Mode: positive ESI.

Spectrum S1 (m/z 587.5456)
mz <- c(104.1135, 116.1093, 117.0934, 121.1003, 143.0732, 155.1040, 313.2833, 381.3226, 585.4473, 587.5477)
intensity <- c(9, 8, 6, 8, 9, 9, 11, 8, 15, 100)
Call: Ion formula probably C36H72N2NaO2+. Another ion of the same compound would help confirm this. Elutes at 9.7 min.

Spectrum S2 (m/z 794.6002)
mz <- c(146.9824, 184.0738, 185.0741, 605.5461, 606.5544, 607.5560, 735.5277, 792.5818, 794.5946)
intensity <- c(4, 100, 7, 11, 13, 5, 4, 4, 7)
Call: Probably PC O-38:5, C46H84NO7P, as [M+H]+. This scan alone may not settle the call. Elutes at 9.8 min.
Peak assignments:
- 184.0738: C5H15NO4P+

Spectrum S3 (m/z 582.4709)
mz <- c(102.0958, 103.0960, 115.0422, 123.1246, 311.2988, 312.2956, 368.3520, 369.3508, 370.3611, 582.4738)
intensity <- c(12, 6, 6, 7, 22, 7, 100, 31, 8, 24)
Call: Ion formula probably C34H64NO6+. This scan alone may not settle the call. Elutes at 9.9 min.
Peak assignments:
- 582.4738: precursor
- 368.3520: C23H46NO2+

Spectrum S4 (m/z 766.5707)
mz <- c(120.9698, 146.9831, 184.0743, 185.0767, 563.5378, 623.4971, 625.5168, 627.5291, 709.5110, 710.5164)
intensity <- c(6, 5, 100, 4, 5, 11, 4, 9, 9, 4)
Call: Composition C44H81NO7P+; not identified further. Likely class: Glycerophospholipids. This scan alone may not settle the call. Elutes at 9.9 min.
Peak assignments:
- 563.5378: C37H71O3+
- 184.0743: C5H15NO4P+

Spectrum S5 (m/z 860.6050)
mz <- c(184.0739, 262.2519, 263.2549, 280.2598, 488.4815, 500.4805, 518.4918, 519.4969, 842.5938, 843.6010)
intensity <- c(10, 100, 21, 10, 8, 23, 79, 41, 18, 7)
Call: Tentatively the lipid Hex2Cer 34:2;O2 (C46H85NO13, [M+H]+). Elutes at 9.8 min.
Peak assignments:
- 518.4918: C34H64NO2+
- 488.4815: C33H62NO+
- 262.2519: C18H32N+
- 184.0739: C9H12O4+•

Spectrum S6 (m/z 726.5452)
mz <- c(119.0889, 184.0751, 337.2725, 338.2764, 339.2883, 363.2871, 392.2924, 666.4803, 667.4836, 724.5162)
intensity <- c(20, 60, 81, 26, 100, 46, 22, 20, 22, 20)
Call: Composition C41H77NO7P+; not identified further. This scan alone may not settle the call. Elutes at 10.0 min.

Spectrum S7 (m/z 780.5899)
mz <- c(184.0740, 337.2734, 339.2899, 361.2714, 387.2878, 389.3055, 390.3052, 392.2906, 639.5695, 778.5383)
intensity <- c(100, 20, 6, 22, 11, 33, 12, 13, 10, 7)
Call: Ion formula probably C45H83NO7P+. Elutes at 9.7 min.
Peak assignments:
- 639.5695: C43H75O3+
- 392.2906: C20H43NO4P+
- 389.3055: C25H41O3+
- 387.2878: C25H39O3+
- 339.2899: C21H39O3+
- 337.2734: C21H37O3+
- 184.0740: C5H15NO4P+

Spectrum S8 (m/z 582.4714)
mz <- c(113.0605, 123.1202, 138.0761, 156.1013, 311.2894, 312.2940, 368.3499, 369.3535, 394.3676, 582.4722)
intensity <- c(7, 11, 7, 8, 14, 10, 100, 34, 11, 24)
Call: Composition C34H64NO6+; not identified further. This scan alone may not settle the call. Elutes at 9.9 min.

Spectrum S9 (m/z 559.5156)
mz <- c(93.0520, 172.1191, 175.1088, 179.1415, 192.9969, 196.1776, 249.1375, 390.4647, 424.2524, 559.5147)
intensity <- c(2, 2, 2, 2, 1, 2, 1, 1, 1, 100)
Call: Composition C34H68N2NaO2+; not identified further. Another ion of the same compound would help confirm this. Elutes at 10.1 min.

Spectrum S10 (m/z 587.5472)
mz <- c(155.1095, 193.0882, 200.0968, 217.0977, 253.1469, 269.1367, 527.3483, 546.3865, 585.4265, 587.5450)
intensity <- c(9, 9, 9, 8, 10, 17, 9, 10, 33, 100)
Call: Ion formula probably C36H72N2NaO2+. Another ion of the same compound would help confirm this. Elutes at 9.7 min.

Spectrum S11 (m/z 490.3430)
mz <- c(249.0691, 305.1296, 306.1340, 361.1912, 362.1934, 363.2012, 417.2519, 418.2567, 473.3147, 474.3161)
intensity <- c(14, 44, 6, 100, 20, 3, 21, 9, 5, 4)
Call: Ion formula probably C29H49NO3P+. Likely class: Benzene and substituted derivatives. This scan alone may not settle the call. Elutes at 9.8 min.
Candidates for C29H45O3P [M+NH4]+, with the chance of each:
- bis(2,4-ditert-butylphenyl) methyl phosphite, COP(Oc1ccc(C(C)(C)C)cc1C(C)(C)C)Oc1ccc(C(C)(C)C)cc1C(C)(C)C, p=0.29
- CC(C)(C)c1ccc(OP(C)(=O)Oc2ccc(C(C)(C)C)cc2C(C)(C)C)c(C(C)(C)C)c1, p=0.08
- something else, p=0.63
Peak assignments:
- 361.1912: C21H30O3P+
- 305.1296: C17H22O3P+

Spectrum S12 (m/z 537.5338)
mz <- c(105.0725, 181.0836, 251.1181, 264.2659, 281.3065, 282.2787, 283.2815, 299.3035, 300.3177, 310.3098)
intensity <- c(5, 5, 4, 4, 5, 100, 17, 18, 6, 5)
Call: Tentatively N-[2-(hexadecanoylamino)ethyl]hexadecanamide, CCCCCCCCCCCCCCCC(=O)NCCNC(=O)CCCCCCCCCCCCCCC or a related isomer (C34H68N2O2, [M+H]+). This scan alone may not settle the call. Elutes at 10.0 min.
Candidates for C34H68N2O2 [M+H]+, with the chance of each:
- N-[2-(hexadecanoylamino)ethyl]hexadecanamide, CCCCCCCCCCCCCCCC(=O)NCCNC(=O)CCCCCCCCCCCCCCC, p=0.53
- something else, p=0.47
Peak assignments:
- 310.3098: C20H40NO+
- 282.2787: C18H36NO+

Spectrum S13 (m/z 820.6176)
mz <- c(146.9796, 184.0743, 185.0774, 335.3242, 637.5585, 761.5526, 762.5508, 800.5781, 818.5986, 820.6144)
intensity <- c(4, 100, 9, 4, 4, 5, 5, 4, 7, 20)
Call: Composition C48H87NO7P+; not identified further. This scan alone may not settle the call. Elutes at 10.0 min.
Peak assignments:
- 820.6144: precursor
- 761.5526: C45H78O7P+ (C3H9N lost)
- 184.0743: C5H15NO4P+

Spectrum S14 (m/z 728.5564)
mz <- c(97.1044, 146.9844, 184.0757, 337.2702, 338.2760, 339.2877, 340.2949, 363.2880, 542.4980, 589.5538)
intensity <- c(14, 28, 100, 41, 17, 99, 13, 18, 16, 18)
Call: Ion formula probably C41H79NO7P+. Elutes at 10.1 min.
Peak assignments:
- 589.5538: C39H73O3+
- 363.2880: C23H39O3+
- 339.2877: C21H39O3+
- 184.0757: C12H10NO+
- 146.9844: C4H4O4P+

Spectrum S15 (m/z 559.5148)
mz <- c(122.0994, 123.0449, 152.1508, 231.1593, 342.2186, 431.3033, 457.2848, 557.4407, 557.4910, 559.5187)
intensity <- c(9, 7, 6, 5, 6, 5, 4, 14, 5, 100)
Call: Composition C34H68N2NaO2+; not identified further. Another ion of the same compound would help confirm this. Elutes at 10.0 min.

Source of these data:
Organism or sample type: Homo sapiens
Acquired on: maXis
Study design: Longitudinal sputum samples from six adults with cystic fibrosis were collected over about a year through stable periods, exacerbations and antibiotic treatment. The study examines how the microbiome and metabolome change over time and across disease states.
Sample metadata: method: Bruker maXis Impact II, C18 reversed-phase LC-MS/MS; material: sputum; extract: ethyl acetate and methanol; clinical group: cystic fibrosis
Dataset: Longitudinal CF Sputum Samples
Tags: Cystic Fibrosis
Repository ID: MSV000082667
